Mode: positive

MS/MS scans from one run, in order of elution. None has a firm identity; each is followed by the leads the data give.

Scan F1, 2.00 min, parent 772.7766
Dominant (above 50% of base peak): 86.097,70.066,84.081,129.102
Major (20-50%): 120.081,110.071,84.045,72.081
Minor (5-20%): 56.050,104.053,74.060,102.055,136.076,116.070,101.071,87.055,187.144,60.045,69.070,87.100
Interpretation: Formula: undetermined. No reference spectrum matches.

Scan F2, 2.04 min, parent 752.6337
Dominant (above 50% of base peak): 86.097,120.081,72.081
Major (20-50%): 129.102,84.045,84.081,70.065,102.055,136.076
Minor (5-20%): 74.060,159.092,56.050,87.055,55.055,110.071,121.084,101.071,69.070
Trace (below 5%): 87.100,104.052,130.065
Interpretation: Formula: undetermined. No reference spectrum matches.

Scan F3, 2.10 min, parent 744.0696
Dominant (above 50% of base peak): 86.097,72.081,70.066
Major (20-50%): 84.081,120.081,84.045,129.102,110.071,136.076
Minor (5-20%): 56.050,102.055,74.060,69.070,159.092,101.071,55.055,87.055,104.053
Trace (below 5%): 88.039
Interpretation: Formula: undetermined. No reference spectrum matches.
